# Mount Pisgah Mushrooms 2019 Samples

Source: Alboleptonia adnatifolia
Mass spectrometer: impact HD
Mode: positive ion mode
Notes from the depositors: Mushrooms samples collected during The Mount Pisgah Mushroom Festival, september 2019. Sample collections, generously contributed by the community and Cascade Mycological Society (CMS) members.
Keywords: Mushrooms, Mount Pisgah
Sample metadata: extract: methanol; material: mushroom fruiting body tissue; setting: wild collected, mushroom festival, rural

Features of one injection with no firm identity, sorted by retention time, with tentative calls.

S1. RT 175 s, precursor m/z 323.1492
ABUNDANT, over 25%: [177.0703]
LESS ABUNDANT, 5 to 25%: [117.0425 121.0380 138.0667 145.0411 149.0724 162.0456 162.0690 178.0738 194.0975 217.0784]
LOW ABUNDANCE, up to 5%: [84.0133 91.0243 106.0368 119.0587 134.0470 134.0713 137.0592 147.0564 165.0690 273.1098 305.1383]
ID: Ion C17H23O6+, likely [M+H]+ of C17H22O6; structure open. This scan alone may not settle the call. Estimated probability 0.73.
Peak assignments: 177.0703 C14H9+ (loss of C3H14O6) | 138.0667 C8H10O2+•

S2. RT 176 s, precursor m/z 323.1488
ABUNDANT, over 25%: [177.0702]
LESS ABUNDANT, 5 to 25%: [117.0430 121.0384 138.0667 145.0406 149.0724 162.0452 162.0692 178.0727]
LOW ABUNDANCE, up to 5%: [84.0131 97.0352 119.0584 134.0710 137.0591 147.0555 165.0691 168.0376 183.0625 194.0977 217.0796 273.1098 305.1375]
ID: Ion C17H23O6+, likely [M+H]+ of C17H22O6; structure open. This scan alone may not settle the call. Estimated probability 0.71.
Peak assignments: 177.0702 C14H9+ (loss of C3H14O6) | 138.0667 C8H10O2+•

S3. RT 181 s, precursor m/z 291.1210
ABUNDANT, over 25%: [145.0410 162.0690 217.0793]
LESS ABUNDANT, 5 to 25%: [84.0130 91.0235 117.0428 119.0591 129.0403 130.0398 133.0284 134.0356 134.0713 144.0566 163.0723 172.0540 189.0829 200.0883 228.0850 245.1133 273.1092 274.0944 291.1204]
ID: Precursor loses NH3 to 274.0944, H2O to 273.1092. Fragments with one fitting formula: 130.0398 C7H4N3+. No formula scored well. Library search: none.

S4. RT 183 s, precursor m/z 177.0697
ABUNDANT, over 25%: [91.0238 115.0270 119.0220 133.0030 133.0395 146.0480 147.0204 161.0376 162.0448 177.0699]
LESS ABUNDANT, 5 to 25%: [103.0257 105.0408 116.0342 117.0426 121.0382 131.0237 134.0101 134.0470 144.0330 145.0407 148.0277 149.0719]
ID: No formula scored well. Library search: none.

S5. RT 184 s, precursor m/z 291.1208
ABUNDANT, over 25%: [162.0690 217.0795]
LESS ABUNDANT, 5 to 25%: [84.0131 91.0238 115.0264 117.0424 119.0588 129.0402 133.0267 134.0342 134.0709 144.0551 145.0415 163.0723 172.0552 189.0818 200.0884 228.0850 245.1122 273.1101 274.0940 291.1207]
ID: Precursor loses NH3 to 274.0940. Fragments with one fitting formula: 144.0551 C8H6N3+, 134.0709 C7H8N3+. No formula scored well. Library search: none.

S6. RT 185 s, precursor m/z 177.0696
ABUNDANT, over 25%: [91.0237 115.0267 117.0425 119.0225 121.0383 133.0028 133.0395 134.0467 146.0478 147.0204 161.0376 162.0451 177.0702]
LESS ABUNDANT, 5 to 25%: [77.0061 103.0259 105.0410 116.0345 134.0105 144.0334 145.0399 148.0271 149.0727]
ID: No formula scored well. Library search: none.

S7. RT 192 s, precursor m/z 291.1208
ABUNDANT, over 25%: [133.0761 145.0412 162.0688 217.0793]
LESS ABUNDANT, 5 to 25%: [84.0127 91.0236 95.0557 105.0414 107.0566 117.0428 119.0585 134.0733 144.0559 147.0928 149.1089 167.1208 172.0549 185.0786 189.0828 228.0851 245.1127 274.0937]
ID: Precursor loses NH3 to 274.0937. Fragments with one fitting formula: 133.0761 C8H9N2+. No formula scored well. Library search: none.

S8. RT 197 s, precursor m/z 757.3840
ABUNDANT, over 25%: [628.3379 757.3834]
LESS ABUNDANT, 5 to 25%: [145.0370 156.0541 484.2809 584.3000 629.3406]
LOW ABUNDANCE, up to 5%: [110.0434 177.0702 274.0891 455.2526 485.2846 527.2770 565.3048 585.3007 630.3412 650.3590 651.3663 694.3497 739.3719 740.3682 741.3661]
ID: Precursor loses H2O to 739.3719, C5H7NO3 to 628.3379. Formula candidates: C45H54N2NaO7+, score 0.15. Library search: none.

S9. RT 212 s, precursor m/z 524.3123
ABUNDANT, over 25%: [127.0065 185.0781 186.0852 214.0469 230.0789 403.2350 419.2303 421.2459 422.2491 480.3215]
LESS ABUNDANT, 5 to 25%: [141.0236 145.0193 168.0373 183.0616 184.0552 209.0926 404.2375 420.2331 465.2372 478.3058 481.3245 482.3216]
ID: Precursor loses CO2 to 480.3215, CH2O2 to 478.3058. No formula scored well. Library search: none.

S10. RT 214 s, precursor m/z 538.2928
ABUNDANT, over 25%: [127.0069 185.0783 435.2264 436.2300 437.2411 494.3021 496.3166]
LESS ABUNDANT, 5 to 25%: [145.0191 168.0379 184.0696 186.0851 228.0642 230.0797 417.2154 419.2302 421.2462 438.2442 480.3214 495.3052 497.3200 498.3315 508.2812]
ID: Precursor loses CH2O to 508.2812, CO2 to 494.3021. No formula scored well. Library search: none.

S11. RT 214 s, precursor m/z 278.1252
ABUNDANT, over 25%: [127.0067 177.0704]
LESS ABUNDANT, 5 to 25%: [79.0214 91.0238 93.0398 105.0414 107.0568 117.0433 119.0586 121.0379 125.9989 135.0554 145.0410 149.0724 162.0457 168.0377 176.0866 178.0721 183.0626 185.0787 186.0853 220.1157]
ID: Ion formula probably C12H16N5O3+. Some main peaks are unassigned, so the spectrum may be mixed.

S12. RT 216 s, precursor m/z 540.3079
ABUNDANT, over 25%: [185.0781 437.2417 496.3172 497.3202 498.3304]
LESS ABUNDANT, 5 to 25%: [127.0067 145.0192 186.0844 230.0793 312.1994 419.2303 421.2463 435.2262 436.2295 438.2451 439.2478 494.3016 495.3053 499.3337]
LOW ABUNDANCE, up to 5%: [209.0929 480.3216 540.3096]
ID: Precursor loses CO2 to 496.3172, CH2O2 to 494.3016. No formula scored well. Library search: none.

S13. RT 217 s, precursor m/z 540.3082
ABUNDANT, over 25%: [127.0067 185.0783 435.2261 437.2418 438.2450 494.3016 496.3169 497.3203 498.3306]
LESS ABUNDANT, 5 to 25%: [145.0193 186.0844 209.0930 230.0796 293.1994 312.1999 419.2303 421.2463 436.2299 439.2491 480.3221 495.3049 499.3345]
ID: Precursor loses CO2 to 496.3169, CH2O2 to 494.3016. No formula scored well. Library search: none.

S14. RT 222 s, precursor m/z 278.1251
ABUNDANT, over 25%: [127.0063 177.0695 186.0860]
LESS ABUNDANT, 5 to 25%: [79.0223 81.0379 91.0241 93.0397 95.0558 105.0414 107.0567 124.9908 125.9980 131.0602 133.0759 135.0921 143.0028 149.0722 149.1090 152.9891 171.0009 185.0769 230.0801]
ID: Fragments with one fitting formula: 135.0921 C8H11N2+, 133.0759 C8H9N2+, 131.0602 C8H7N2+. No formula scored well. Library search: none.

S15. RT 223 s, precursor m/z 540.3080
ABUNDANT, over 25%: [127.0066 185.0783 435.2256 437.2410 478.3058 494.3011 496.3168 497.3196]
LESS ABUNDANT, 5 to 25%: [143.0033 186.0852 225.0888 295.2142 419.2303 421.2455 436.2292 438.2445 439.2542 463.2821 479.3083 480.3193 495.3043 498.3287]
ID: Precursor loses CO2 to 496.3168, CH2O2 to 494.3011. No formula scored well. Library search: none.

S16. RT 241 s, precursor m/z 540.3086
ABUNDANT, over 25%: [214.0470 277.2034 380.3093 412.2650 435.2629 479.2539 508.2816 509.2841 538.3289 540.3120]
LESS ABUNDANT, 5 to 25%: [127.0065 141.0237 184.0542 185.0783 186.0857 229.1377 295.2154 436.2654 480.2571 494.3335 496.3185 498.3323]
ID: Precursor loses CH4O to 508.2816, CO2 to 496.3185. No formula scored well. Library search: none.

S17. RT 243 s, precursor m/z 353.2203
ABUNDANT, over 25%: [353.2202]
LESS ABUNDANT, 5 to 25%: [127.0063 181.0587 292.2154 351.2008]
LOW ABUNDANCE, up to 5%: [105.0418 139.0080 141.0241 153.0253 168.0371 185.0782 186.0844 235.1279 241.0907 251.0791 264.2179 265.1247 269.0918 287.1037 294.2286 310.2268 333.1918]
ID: Ion formula probably C20H30N2NaO2+. This scan alone may not settle the call.

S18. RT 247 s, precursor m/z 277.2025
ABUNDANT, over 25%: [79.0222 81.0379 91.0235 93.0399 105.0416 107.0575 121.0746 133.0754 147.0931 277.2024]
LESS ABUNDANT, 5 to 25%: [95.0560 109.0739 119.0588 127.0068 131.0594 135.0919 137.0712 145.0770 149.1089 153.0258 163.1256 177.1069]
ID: Fragments with one fitting formula: 137.0712 C7H9N2O+, 135.0919 C8H11N2+, 133.0754 C8H9N2+. No formula scored well. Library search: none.

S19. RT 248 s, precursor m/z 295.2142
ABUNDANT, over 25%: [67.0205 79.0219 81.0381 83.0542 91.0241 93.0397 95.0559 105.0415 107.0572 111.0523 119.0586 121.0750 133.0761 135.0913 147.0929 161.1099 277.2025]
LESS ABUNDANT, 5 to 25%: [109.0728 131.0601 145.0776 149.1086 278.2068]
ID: Precursor loses H2O to 277.2025. Fragments with one fitting formula: 135.0913 C8H11N2+, 133.0761 C8H9N2+, 131.0601 C8H7N2+. No formula scored well. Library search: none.

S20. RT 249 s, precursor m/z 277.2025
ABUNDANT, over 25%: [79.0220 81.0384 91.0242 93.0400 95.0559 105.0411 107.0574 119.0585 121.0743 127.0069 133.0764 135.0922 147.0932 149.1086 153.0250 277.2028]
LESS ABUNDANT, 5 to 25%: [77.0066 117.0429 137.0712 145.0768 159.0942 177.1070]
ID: Fragments with one fitting formula: 137.0712 C7H9N2O+, 135.0922 C8H11N2+, 133.0764 C8H9N2+. No formula scored well. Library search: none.

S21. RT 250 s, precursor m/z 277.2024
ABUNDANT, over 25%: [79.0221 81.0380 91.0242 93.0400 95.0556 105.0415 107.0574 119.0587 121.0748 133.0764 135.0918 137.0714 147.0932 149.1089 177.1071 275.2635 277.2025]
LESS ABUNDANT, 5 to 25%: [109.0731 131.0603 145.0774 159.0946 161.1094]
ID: Fragments with one fitting formula: 137.0714 C7H9N2O+, 135.0918 C8H11N2+, 133.0764 C8H9N2+, 131.0603 C8H7N2+. No formula scored well. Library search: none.

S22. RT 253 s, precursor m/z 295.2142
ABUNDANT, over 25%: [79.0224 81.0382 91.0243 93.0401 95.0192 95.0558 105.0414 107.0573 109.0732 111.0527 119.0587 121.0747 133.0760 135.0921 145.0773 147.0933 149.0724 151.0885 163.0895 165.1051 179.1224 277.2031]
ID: Precursor loses H2O to 277.2031. Fragments with one fitting formula: 135.0921 C8H11N2+, 133.0760 C8H9N2+. No formula scored well. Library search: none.
